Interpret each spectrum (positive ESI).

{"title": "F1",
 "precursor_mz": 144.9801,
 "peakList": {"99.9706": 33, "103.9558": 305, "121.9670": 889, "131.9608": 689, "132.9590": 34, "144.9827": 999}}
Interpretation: Reads as inorganic or metal-containing ion. Retention 9.9 min.

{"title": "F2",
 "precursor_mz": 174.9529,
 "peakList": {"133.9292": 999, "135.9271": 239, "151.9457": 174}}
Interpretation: Reads as inorganic or metal-containing ion. This scan alone may not settle the call. Retention 9.6 min.

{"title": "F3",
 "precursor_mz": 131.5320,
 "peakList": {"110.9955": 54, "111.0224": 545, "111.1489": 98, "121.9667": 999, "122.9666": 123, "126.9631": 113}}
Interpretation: Reads as inorganic or metal-containing ion. Retention 9.8 min.

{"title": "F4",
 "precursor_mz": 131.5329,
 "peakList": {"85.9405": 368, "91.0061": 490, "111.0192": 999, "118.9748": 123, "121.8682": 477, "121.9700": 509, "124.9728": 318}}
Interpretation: Reads as inorganic or metal-containing ion. This scan alone may not settle the call. Retention 9.8 min.

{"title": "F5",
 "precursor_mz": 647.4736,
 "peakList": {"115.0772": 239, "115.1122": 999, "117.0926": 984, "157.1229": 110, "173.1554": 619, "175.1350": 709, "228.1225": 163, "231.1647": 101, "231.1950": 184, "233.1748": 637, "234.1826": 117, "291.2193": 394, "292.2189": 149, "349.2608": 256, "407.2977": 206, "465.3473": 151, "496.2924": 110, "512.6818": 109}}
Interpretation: Small ions: 173.1554 C10H21O2+, 117.0926 C6H13O2+. No confident formula. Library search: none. Retention 9.2 min.

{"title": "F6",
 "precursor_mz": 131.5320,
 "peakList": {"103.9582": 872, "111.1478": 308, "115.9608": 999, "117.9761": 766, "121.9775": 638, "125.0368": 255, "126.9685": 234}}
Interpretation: Reads as inorganic or metal-containing ion. This scan alone may not settle the call. Retention 9.8 min.

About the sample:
Sample origin: Homo sapiens
Instrument: maXis
Preparation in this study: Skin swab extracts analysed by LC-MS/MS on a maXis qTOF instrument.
Material: skin swab extract
Title: skin swabs
Keywords: skin swabs, lesions
Repository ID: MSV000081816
